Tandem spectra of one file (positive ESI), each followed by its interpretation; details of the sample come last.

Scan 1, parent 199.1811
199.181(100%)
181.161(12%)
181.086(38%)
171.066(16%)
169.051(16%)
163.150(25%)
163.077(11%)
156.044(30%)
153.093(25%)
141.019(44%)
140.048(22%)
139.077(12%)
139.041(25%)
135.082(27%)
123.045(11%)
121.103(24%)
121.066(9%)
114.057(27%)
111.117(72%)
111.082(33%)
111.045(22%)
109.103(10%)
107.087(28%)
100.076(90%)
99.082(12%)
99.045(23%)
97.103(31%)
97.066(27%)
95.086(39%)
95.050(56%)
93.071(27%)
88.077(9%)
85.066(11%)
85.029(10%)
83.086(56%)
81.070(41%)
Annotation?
Ion formula probably C11H23N2O+. This ion alone may not settle the call. Elutes at 0.2 min.

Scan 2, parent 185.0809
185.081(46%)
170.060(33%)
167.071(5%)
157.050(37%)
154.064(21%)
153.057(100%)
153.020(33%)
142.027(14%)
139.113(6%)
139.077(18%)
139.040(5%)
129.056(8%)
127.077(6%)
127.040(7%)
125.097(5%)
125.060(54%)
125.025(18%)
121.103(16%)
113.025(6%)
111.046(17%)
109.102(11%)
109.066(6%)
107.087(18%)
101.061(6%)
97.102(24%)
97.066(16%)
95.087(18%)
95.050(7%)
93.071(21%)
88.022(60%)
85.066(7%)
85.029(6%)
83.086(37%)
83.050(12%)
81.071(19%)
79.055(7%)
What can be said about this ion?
C9H13O4+; most likely C9H12O4 as [M+H]+. No structure assigned. Elutes at 0.1 min.

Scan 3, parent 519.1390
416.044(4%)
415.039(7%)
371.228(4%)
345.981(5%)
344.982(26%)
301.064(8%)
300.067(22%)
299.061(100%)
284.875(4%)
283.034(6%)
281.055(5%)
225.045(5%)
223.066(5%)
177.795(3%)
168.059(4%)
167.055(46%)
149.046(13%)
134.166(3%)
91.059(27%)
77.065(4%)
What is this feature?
Reads as siloxane background ion. (p = 0.95). Elutes at 0.5 min.

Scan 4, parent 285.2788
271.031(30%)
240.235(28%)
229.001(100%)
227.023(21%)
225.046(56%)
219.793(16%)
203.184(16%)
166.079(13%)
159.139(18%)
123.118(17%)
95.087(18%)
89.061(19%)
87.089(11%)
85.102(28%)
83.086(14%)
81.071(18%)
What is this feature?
Ion formula probably C18H37O2+. Much of the strong signal is not assigned to this ion. Elutes at 0.2 min.

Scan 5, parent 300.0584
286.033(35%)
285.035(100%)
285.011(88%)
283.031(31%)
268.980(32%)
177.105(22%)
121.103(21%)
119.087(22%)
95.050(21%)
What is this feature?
Reads as siloxane background ion. (p = 0.95). Elutes at 0.5 min.

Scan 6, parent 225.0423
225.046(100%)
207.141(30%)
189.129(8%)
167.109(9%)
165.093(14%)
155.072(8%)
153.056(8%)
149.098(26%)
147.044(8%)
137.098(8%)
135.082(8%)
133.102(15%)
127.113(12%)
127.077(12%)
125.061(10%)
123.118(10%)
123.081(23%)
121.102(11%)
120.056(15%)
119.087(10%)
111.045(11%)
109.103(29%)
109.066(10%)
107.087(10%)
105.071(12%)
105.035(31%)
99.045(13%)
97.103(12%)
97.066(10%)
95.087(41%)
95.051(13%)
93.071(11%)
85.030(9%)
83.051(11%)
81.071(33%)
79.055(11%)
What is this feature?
By mass alone: 153.056 C8H9O3+, 111.045 C6H7O2+, 105.071 C8H9+, 97.066 C6H9O+, 79.055 C6H7+. Elutes at 0.3 min.

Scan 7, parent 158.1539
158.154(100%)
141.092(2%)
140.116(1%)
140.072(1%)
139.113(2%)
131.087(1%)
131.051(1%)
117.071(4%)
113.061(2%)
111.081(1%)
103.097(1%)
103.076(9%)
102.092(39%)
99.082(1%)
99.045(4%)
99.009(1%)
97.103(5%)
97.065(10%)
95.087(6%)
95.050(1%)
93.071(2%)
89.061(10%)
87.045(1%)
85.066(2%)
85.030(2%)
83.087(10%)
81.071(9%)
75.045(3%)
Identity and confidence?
C9H20NO+; most likely C9H19NO as [M+H]+. No structure assigned. Elutes at 0.4 min.

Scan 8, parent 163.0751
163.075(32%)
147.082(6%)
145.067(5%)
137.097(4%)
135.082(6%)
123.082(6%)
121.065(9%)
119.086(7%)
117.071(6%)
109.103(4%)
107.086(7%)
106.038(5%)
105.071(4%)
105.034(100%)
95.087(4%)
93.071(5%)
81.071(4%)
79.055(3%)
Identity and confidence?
C10H11O2+; most likely C10H10O2 as [M+H]+. No structure assigned. This scan alone may not settle the call. (p = 0.93). Elutes at 0.5 min.
Ranked candidates for C10H10O2 [M+H]+: Benzoylacetone, CC(=O)CC(=O)c1ccccc1, p=0.29 | Allyl benzoate, C=CCOC(=O)c1ccccc1, p=0.22 | 3-(4-methylpent-3-en-1-ynyl)-2H-furan-5-one, CC(C)=CC#CC1=CC(=O)OC1, p=0.05 | none of these, p=0.44
Fragment ions: 105.034 = C7H5O+ | 107.086 = C8H11+ | 119.086 = C9H11+ | 121.065 = C8H9O+ | 163.075 = C10H11O2+ precursor

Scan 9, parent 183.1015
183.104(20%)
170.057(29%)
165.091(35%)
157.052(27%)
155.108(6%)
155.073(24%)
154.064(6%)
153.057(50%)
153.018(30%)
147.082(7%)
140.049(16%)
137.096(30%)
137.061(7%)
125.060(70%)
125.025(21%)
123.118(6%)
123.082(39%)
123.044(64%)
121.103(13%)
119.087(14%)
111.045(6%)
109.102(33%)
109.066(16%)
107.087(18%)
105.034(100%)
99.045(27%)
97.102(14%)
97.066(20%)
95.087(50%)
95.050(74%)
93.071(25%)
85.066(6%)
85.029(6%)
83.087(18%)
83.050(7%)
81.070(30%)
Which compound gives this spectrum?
C10H15O3+; most likely C10H14O3 as [M+H]+. No structure assigned. (p = 0.84). Elutes at 0.4 min.
Fragment ions: 81.070 = C6H9+ | 83.050 = C5H7O+ | 85.029 = C4H5O2+ | 95.050 = C6H7O+ | 97.102 = C7H13+ | 99.045 = C5H7O2+ | 105.034 = C7H5O+ | 109.102 = C8H13+ | 111.045 = C6H7O2+ | 123.044 = C7H7O2+ | 125.060 = C7H9O2+ | 137.096 = C9H13O+ | 147.082 = C10H11O+ | 155.108 = C9H15O2+ | 165.091 = C10H13O2+ | 183.104 = C10H15O3+ precursor

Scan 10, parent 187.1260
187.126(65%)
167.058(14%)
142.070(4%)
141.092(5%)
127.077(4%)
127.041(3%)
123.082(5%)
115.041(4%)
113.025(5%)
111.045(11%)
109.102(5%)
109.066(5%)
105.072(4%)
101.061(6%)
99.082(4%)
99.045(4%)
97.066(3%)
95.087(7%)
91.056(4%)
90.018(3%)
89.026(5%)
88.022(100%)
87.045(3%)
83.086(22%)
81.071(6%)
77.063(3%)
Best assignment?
[M+H]+ of C9H18N2S, probably 3-cyclohexyl-1,1-dimethylthiourea, CN(C)C(=S)NC1CCCCC1. This scan alone may not settle the call. (p = 0.71). Elutes at 0.3 min.
Ranked candidates for C9H18N2S [M+H]+: 3-cyclohexyl-1,1-dimethylthiourea, CN(C)C(=S)NC1CCCCC1, p=0.71 | none of these, p=0.29
Fragment ions: 81.071 = C6H9+ | 83.086 = C6H11+ (piece *C1CCCCC1) | 88.022 = C3H6NS+ | 91.056 = C7H7+ | 95.087 = C7H11+ | 109.102 = C8H13+ | 187.126 = C9H19N2S+ precursor

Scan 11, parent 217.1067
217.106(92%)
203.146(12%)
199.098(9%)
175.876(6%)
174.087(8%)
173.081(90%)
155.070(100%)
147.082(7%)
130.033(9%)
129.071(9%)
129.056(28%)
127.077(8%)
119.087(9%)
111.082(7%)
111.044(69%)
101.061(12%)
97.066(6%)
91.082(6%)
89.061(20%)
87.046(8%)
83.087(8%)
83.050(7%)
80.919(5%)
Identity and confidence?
Tentatively Lactone G (AA-DEG), O=C1CCCCC(=O)OCCOCCO1 or a related isomer (C10H16O5, [M+H]+). (p = 0.61). Elutes at 0.1 min.
Ranked candidates for C10H16O5 [M+H]+: Lactone G (AA-DEG), O=C1CCCCC(=O)OCCOCCO1, p=0.45 | none of these, p=0.55
Fragment ions: 83.050 = C5H7O+ | 83.087 = C6H11+ | 89.061 = C4H9O2+ | 97.066 = C6H9O+ | 111.044 = C6H7O2+ | 111.082 = C7H11O+ | 119.087 = C9H11+ | 155.070 = C8H11O3+ | 173.081 = C8H13O4+ | 217.106 = C10H17O5+ precursor

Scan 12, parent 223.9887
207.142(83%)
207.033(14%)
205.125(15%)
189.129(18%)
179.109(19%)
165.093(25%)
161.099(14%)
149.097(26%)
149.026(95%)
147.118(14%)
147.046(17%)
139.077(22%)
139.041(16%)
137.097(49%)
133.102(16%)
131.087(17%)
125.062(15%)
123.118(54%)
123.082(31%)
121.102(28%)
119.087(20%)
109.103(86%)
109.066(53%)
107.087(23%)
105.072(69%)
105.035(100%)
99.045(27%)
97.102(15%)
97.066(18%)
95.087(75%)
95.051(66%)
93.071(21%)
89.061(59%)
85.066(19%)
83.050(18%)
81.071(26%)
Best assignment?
Reads as inorganic or metal-containing ion. This scan alone may not settle the call. (p = 0.78). Elutes at 0.1 min.

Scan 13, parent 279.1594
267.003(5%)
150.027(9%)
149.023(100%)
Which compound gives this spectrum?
C16H23O4+; most likely C16H22O4 as [M+H]+. No structure assigned. Likely class: Benzene and substituted derivatives. (p = 0.97). Elutes at 0.3 min.
Ranked candidates for C16H22O4 [M+H]+: Dibutyl phthalate, CCCCOC(=O)c1ccccc1C(=O)OCCCC, p=0.30 | Diisobutyl phthalate, CC(C)COC(=O)c1ccccc1C(=O)OCC(C)C, p=0.08 | none of these, p=0.62
Fragment ions: 149.023 = C8H5O3+

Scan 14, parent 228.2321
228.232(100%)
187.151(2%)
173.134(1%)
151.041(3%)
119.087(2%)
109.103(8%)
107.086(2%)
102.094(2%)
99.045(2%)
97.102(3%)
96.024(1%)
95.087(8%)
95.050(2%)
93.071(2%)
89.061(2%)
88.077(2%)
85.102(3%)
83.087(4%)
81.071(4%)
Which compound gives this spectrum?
Ion formula probably C14H30NO+. Elutes at 0.3 min.

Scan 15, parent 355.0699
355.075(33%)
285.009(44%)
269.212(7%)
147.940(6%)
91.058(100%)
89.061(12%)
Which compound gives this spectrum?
Reads as siloxane background ion. This scan alone may not settle the call. (p = 0.93). Elutes at 0.2 min.

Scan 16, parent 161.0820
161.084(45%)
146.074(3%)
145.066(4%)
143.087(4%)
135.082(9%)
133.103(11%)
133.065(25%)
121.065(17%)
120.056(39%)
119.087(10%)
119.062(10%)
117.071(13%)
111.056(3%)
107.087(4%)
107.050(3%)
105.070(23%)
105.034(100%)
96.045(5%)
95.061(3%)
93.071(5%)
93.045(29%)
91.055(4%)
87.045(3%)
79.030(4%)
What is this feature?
Ion formula probably C8H9N4+. Elutes at 0.2 min.

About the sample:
Source given for the study: environmental samples
MS platform: Q-Exactive
Preparation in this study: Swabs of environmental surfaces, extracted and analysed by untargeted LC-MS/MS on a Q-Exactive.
Setting: human habitat
Material: environmental swab
Study: MS Human Habitat Group 2
Repository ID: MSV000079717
